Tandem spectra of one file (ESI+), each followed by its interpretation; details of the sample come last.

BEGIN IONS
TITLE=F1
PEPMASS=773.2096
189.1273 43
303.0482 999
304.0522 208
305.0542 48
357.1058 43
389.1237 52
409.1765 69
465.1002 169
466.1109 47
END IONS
Tentatively CC1OC(OCC2OC(Oc3cc(O)c4c(=O)c(OC5OC(CO)C(O)C(O)C5O)c(-c5ccc(O)c(O)c5)oc4c3)C(O)C(O)C2O)C(O)C(O)C1O or a related isomer (C33H40O21, [M+H]+). Estimated probability 0.53. Retention 2.2 min.
Peak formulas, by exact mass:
  189.1273: C13H17O+
  303.0482: C15H11O7+
  389.1237: C20H21O8+
  465.1002: C21H21O12+

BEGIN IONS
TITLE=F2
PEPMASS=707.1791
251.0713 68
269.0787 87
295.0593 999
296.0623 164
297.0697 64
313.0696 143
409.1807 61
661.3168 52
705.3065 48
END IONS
Tentatively O=C(OC1CC(O)(C(=O)O)CC(O)C1O)C1=Cc2cc(O)c(O)cc2C(c2ccc(O)c(O)c2)C1C(=O)OC1CC(O)(C(=O)O)CC(O)C1O (C32H34O18, [M+H]+). Class: Aryltetralin lignans. Estimated probability 0.50. Retention 2.2 min.
Peak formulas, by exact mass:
  251.0713: C16H11O3+
  295.0593: C17H11O5+
  313.0696: C17H13O6+
  409.1807: C28H25O3+
Chance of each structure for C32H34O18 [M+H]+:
  O=C(OC1CC(O)(C(=O)O)CC(O)C1O)C1=Cc2cc(O)c(O)cc2C(c2ccc(O)c(O)c2)C1C(=O)OC1CC(O)(C(=O)O)CC(O)C1O, p=50%
  O=C(C=Cc1cc(O)c2c(c1)C(c1ccc(O)c(O)c1)C(C(=O)OC1CC(O)(C(=O)O)CC(O)C1O)O2)OC1CC(O)(C(=O)O)CC(O)C1O, p=4%
  O=C(C=Cc1ccc(O)c2c1C(C(=O)OC1CC(O)(C(=O)O)CC(O)C1O)C(c1ccc(O)c(O)c1)O2)OC1CC(O)(C(=O)O)CC(O)C1O, p=4%
  O=C(C=Cc1cc(O)c2c(c1)C(C(=O)OC1CC(O)(C(=O)O)CC(O)C1O)C(c1ccc(O)c(O)c1)O2)OC1CC(O)(C(=O)O)CC(O)C1O, p=3%
  other, p=39%

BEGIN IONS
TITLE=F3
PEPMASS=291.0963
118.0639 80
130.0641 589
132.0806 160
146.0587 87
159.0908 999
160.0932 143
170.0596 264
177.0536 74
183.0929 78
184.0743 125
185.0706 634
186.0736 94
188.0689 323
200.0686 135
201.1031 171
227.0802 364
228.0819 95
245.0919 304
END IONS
Tentatively Malonyltryptophan, O=C(O)CC(=O)NC(Cc1c[nH]c2ccccc12)C(=O)O (C14H14N2O5, [M+H]+). Estimated probability 0.66. Retention 2.6 min.
Peak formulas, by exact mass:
  130.0641: C9H8N+
  132.0806: C9H10N+
  159.0908: C10H11N2+
  170.0596: C11H8NO+
  177.0536: C10H9O3+
  183.0929: C12H11N2+
  184.0743: C9H12O4+•
  185.0706: C11H9N2O+
  200.0686: C9H12O5+•
  201.1031: C12H13N2O+ (C2H2O4 lost)
  227.0802: C13H11N2O2+ (CH2O2 + H2O lost)
  245.0919: C13H13N2O3+ (CH2O2 lost)
Chance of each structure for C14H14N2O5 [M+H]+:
  Malonyltryptophan, O=C(O)CC(=O)NC(Cc1c[nH]c2ccccc12)C(=O)O, p=66%
  other, p=34%

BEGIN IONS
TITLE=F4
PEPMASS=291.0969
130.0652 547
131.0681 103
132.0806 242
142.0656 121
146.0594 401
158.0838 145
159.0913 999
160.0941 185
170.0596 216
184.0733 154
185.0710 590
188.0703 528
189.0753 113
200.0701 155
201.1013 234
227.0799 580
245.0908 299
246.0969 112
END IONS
Tentatively Malonyltryptophan, O=C(O)CC(=O)NC(Cc1c[nH]c2ccccc12)C(=O)O (C14H14N2O5, [M+H]+). Estimated probability 0.66. Retention 2.6 min.
Peak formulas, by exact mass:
  130.0652: C9H8N+
  132.0806: C9H10N+
  142.0656: C10H8N+
  146.0594: C9H8NO+
  158.0838: C10H10N2+•
  159.0913: C10H11N2+
  170.0596: C11H8NO+
  184.0733: C9H12O4+•
  185.0710: C11H9N2O+
  188.0703: C11H10NO2+
  200.0701: C12H10NO2+ (C2H5NO3 lost)
  201.1013: C12H13N2O+ (C2H2O4 lost)
  227.0799: C10H13NO5+•
  245.0908: C13H13N2O3+ (CH2O2 lost)
Chance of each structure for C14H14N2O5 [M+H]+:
  Malonyltryptophan, O=C(O)CC(=O)NC(Cc1c[nH]c2ccccc12)C(=O)O, p=66%
  other, p=34%

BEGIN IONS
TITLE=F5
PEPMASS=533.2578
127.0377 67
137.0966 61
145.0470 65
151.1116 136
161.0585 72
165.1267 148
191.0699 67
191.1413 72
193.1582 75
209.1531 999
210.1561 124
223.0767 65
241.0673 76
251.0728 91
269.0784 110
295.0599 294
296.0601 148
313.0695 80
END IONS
C25H41O12+; most likely C25H40O12 as [M+H]+. No structure assigned. This scan alone may not settle the call. Estimated probability 0.71. Retention 2.6 min.
Peak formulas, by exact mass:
  137.0966: C9H13O+
  151.1116: C10H15O+
  165.1267: C11H17O+
  191.0699: C11H11O3+
  193.1582: C13H21O+
  209.1531: C13H21O2+
  223.0767: C15H11O2+

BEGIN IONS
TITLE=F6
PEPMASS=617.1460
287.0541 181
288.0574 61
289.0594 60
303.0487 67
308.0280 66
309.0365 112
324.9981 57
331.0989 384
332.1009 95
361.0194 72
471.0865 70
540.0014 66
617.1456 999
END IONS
Likely kaempferol-3-O-rutinoside, CC1OC(OCC2OC(Oc3c(-c4ccc(O)cc4)oc4cc(O)cc(O)c4c3=O)C(O)C(O)C2O)C(O)C(O)C1O or a close isomer (C27H30O15, [M+Na]+). Estimated probability 0.84. Retention 2.9 min.
Peak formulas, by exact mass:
  308.0280: C15H9NaO6+•
  309.0365: C15H10NaO6+
  361.0194: C16H9O10+
  617.1456: C27H30NaO15+ precursor
Chance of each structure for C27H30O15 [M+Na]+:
  kaempferol-3-O-rutinoside, CC1OC(OCC2OC(Oc3c(-c4ccc(O)cc4)oc4cc(O)cc(O)c4c3=O)C(O)C(O)C2O)C(O)C(O)C1O, p=84%
  Kaempferol-7-O-neohesperidoside, CC1OC(OC2C(Oc3c(-c4ccc(O)cc4)oc4cc(O)cc(O)c4c3=O)OC(CO)C(O)C2O)C(O)C(O)C1O, p=3%
  other, p=13%

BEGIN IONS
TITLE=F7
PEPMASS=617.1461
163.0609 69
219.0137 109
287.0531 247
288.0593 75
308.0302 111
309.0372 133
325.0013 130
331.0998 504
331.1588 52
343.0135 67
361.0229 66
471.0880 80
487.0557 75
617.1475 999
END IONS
Likely kaempferol-3-O-rutinoside, CC1OC(OCC2OC(Oc3c(-c4ccc(O)cc4)oc4cc(O)cc(O)c4c3=O)C(O)C(O)C2O)C(O)C(O)C1O or a close isomer (C27H30O15, [M+Na]+). Class: Flavonoids. Estimated probability 0.83. Retention 3.0 min.
Peak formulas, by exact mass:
  163.0609: C6H11O5+
  219.0137: C7H7O8+
  287.0531: C13H12NaO6+
  309.0372: C15H10NaO6+
  325.0013: C7H10NaO13+
  331.0998: C12H20NaO9+
  471.0880: C21H20NaO11+
  617.1475: C27H30NaO15+ precursor
Chance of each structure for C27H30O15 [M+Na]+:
  kaempferol-3-O-rutinoside, CC1OC(OCC2OC(Oc3c(-c4ccc(O)cc4)oc4cc(O)cc(O)c4c3=O)C(O)C(O)C2O)C(O)C(O)C1O, p=83%
  Kaempferol-7-O-neohesperidoside, CC1OC(OC2C(Oc3c(-c4ccc(O)cc4)oc4cc(O)cc(O)c4c3=O)OC(CO)C(O)C2O)C(O)C(O)C1O, p=3%
  other, p=14%

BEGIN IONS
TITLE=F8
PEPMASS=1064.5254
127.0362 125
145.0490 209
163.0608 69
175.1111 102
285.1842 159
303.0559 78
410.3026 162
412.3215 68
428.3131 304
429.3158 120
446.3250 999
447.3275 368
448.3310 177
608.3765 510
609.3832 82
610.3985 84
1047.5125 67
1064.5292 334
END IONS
C50H82NO23+; most likely C50H81NO23 as [M+H]+. No structure assigned. Class: Steroids and steroid derivatives. Estimated probability 0.81. Retention 3.1 min.
Peak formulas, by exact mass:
  145.0490: C6H9O4+
  163.0608: C6H11O5+
  175.1111: C12H15O+
  285.1842: C19H25O2+
  303.0559: C8H15O12+
  410.3026: C24H42O5+•
  412.3215: C27H42NO2+
  446.3250: C27H44NO4+
  609.3832: C30H57O12+
  610.3985: C33H56NO9+
  1064.5292: C50H82NO23+ precursor

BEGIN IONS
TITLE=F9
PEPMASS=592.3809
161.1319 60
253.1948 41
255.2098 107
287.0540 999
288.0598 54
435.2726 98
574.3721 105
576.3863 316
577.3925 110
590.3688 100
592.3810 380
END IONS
Ion formula probably C33H54NO8+. Estimated probability 0.67. Retention 3.1 min.
Peak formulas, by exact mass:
  161.1319: C12H17+
  253.1948: C19H25+
  255.2098: C19H27+
  287.0540: C15H11O6+
  435.2726: C25H39O6+
  574.3721: C33H52NO7+ (H2O lost)
  592.3810: C33H54NO8+ precursor

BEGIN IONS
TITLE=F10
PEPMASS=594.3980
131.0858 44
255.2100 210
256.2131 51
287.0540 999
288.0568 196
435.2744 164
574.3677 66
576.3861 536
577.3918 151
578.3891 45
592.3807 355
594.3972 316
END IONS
Ion formula probably C33H56NO8+. Estimated probability 0.85. Retention 3.1 min.
Peak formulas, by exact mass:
  131.0858: C10H11+
  255.2100: C19H27+
  287.0540: C15H11O6+
  435.2744: C25H39O6+
  576.3861: C33H54NO7+ (H2O lost)
  594.3972: C33H56NO8+ precursor

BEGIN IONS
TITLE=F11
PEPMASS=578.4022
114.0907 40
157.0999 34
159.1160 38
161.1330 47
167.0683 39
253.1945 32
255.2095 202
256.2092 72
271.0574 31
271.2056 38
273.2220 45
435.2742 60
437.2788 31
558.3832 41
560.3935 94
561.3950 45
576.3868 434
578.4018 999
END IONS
C33H56NO7+; most likely C33H55NO7 as [M+H]+. No structure assigned. Retention 3.1 min.

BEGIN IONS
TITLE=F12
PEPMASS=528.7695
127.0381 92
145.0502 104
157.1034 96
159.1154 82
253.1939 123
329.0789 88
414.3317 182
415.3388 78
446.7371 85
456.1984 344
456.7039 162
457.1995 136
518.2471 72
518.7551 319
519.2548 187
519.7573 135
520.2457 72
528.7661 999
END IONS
Formula: undetermined. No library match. Retention 3.2 min.

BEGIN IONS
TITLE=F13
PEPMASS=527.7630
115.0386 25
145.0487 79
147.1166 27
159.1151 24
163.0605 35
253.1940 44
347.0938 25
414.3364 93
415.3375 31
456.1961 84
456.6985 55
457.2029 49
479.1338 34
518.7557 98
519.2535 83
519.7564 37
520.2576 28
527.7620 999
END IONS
Small ions: 147.1166 C11H15+, 115.0386 C5H7O3+. Formula: undetermined. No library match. Retention 3.2 min.

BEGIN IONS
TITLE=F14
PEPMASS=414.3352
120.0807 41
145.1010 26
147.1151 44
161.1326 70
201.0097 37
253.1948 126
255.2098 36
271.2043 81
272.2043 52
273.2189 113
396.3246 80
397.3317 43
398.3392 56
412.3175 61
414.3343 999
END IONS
Tentatively Solasodine, CC1CCC2(NC1)OC1CC3C4CC=C5CC(O)CCC5(C)C4CCC3(C)C1C2C or a related isomer (C27H43NO2, [M+H]+). Estimated probability 0.62. Retention 3.2 min.
Peak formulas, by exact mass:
  120.0807: C8H10N+
  145.1010: C11H13+
  161.1326: C12H17+
  253.1948: C19H25+
  255.2098: C19H27+
  271.2043: C19H27O+
  396.3246: C27H42NO+ (H2O lost)
  397.3317: C27H43NO+•
  414.3343: C27H44NO2+ precursor
Chance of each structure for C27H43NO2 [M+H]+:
  Solasodine, CC1CCC2(NC1)OC1CC3C4CC=C5CC(O)CCC5(C)C4CCC3(C)C1C2C, p=39%
  CC1CCC2(NC1)OC1CC3C4CCC5CCC=C(O)C5(C)C4CCC3(C)C1C2C, p=7%
  CC1CCC2(NC1)OC1CC3C4CC=C5CC(O)CCC5(C)C4CCC3C1(C)C2C, p=4%
  other, p=50%

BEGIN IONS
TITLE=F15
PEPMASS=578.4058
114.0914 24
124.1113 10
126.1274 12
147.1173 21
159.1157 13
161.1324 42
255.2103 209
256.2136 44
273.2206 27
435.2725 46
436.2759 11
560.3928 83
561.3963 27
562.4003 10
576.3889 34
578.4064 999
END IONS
Tentatively CC1CCC2(NC1)OC1CC3C4CCC5CC(OC6OC(CO)C(O)C(O)C6O)CCC5(C)C4CCC3(C)C1C2C or a related isomer (C33H55NO7, [M+H]+). This scan alone may not settle the call. Estimated probability 0.54. Retention 3.2 min.
Peak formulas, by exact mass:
  114.0914: C6H12NO+
  124.1113: C8H14N+
  126.1274: C8H16N+
  147.1173: C11H15+
  161.1324: C12H17+
  255.2103: C19H27+
  273.2206: C19H29O+
  435.2725: C25H39O6+
  560.3928: C33H54NO6+ (H2O lost)
  578.4064: C33H56NO7+ precursor
Chance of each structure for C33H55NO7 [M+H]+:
  CC1CCC2(NC1)OC1CC3C4CCC5CC(OC6OC(CO)C(O)C(O)C6O)CCC5(C)C4CCC3(C)C1C2C, p=54%
  Capsicastrine, CC1CCC(C(C)C2C(O)CC3C4CC=C5CC(OC6OC(CO)C(O)C(O)C6O)CCC5(C)C4CCC32C)NC1, p=5%
  other, p=41%

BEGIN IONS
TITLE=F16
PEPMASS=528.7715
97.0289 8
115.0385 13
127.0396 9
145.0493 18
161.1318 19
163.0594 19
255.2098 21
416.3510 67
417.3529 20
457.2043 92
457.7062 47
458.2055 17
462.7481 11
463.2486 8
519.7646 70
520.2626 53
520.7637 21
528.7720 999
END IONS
Small ions: 127.0396 C6H7O3+, 115.0385 C5H7O3+, 97.0289 C5H5O2+. Formula: undetermined. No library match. Retention 3.2 min.

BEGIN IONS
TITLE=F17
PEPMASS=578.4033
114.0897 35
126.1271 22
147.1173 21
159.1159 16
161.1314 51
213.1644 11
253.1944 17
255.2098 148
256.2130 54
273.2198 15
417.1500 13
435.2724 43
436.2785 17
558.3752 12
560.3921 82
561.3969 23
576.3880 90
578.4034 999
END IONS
C33H56NO7+; most likely C33H55NO7 as [M+H]+. No structure assigned. Estimated probability 0.86. Retention 3.2 min.
Peak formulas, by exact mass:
  126.1271: C8H16N+
  147.1173: C11H15+
  159.1159: C12H15+
  213.1644: C16H21+
  253.1944: C19H25+
  255.2098: C19H27+
  273.2198: C19H29O+
  435.2724: C25H39O6+
  560.3921: C33H54NO6+ (H2O lost)
  578.4034: C33H56NO7+ precursor
Chance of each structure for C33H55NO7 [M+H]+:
  CC1CCC2(NC1)OC1CC3C4CCC5CC(OC6OC(CO)C(O)C(O)C6O)CCC5(C)C4CCC3(C)C1C2C, p=47%
  Capsicastrine, CC1CCC(C(C)C2C(O)CC3C4CC=C5CC(OC6OC(CO)C(O)C(O)C6O)CCC5(C)C4CCC32C)NC1, p=19%
  other, p=34%

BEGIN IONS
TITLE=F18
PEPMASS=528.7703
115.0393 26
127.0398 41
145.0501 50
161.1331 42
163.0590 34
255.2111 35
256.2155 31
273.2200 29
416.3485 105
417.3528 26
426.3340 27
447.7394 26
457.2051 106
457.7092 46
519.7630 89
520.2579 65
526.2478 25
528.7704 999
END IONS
Small ions: 161.1331 C12H17+, 127.0398 C6H7O3+, 115.0393 C5H7O3+. Formula: undetermined. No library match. Retention 3.3 min.

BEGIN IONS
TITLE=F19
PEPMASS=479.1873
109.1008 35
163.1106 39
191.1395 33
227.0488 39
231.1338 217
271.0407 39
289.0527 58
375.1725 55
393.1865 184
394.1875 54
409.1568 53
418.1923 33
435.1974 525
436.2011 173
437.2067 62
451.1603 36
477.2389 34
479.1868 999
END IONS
C22H32NaO10+; most likely C22H32O10 as [M+Na]+. No structure assigned. This scan alone may not settle the call. Estimated probability 0.89. Retention 3.3 min.
Peak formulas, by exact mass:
  109.1008: C8H13+
  191.1395: C11H20NaO+
  289.0527: C9H14NaO9+
  393.1865: C19H30NaO7+ (C3H2O3 lost)
  435.1974: C21H32NaO8+ (CO2 lost)
  451.1603: C20H28NaO10+ (C2H4 lost)
  479.1868: C22H32NaO10+ precursor
Chance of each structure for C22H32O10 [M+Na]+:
  CC1=CC(=O)CC(C)(C)C1C=CC(C)OC1OC(COC(=O)CC(=O)O)C(O)C(O)C1O (in silico), p=17%
  other, p=83%

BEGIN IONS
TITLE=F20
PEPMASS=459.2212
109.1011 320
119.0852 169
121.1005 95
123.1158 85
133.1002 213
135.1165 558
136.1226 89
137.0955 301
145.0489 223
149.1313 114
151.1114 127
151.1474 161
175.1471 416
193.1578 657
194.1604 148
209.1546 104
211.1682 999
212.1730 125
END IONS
Tentatively CC1=CC(=O)CC(C)(C)C1CCC(C)OC1OC(COC(=O)CC(=O)O)C(O)C(O)C1O or a related isomer (C22H34O10, [M+H]+). Class: Fatty Acyls. Estimated probability 0.66. Retention 3.3 min.
Peak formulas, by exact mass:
  109.1011: C8H13+
  119.0852: C9H11+
  121.1005: C9H13+
  123.1158: C9H15+
  133.1002: C10H13+
  135.1165: C10H15+
  137.0955: C9H13O+
  145.0489: C6H9O4+
  151.1114: C10H15O+
  151.1474: C11H19+
  175.1471: C13H19+
  193.1578: C13H21O+
  209.1546: C13H21O2+
  211.1682: C13H23O2+
Chance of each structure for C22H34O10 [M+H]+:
  CC1=CC(=O)CC(C)(C)C1CCC(C)OC1OC(COC(=O)CC(=O)O)C(O)C(O)C1O, p=66%
  other, p=34%

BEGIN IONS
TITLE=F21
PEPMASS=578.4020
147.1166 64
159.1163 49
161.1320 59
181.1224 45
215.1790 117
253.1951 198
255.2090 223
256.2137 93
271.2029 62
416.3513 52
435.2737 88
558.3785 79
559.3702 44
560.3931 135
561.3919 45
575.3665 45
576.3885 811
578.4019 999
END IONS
C33H56NO7+; most likely C33H55NO7 as [M+H]+. No structure assigned. Retention 3.3 min.

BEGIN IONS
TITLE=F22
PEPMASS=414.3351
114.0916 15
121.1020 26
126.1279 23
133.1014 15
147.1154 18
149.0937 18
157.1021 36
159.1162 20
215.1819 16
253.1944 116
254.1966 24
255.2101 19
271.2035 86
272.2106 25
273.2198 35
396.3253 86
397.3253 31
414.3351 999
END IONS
[M+H]+ of C27H43NO2, probably Solasodine, CC1CCC2(NC1)OC1CC3C4CC=C5CC(O)CCC5(C)C4CCC3(C)C1C2C. Class: Steroids and steroid derivatives. Estimated probability 0.70. Retention 3.4 min.
Peak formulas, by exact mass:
  114.0916: C6H12NO+
  121.1020: C9H13+
  126.1279: C8H16N+
  133.1014: C10H13+
  157.1021: C12H13+
  159.1162: C12H15+
  253.1944: C19H25+
  255.2101: C19H27+
  273.2198: C19H29O+
  396.3253: C27H42NO+ (H2O lost)
  414.3351: C27H44NO2+ precursor
Chance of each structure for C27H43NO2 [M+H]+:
  Solasodine, CC1CCC2(NC1)OC1CC3C4CC=C5CC(O)CCC5(C)C4CCC3(C)C1C2C, p=70%
  CC1=C(CCC(C)CN)OC2CC3C4CC=C5CC(O)CCC5(C)C4CCC3(C)C12, p=5%
  CC1CCC2(NC1)OC1CC3C4CC=C5CC(O)CCC5(C)C4CCC3C1(C)C2C, p=3%
  CC1CCC2(NC1)OC1CC3C4CCC5CCC=C(O)C5(C)C4CCC3(C)C1C2C, p=3%
  other, p=19%

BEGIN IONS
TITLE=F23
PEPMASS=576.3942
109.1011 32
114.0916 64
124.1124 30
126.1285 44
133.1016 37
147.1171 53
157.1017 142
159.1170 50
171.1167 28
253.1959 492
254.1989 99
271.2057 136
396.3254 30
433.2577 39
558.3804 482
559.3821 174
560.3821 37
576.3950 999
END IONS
Small ions: 171.1167 C13H15+, 159.1170 C12H15+, 157.1017 C12H13+, 147.1171 C11H15+, 133.1016 C10H13+, 126.1285 C8H16N+, 124.1124 C8H14N+, 109.1011 C8H13+. Formula: undetermined. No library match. Retention 3.4 min.

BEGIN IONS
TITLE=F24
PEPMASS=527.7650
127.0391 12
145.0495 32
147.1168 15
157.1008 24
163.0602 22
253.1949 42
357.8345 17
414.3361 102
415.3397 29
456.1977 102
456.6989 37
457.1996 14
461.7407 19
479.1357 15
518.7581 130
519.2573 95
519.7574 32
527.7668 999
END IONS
Small ions: 157.1008 C12H13+, 147.1168 C11H15+. Formula: undetermined. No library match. Retention 3.4 min.

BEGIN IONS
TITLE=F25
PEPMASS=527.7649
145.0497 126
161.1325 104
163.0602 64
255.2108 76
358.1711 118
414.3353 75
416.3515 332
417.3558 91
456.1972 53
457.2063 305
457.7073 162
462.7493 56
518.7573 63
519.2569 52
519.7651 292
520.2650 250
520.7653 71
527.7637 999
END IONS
Small ions: 161.1325 C12H17+. Formula: undetermined. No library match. Retention 3.4 min.

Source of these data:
Organism: Solanum lycopersicum
Acquired on: maXis
Run details: method: maXis QTOF, C18, positive mode; material: petiole
Data set: 3D Nightshade MaXis
Keywords: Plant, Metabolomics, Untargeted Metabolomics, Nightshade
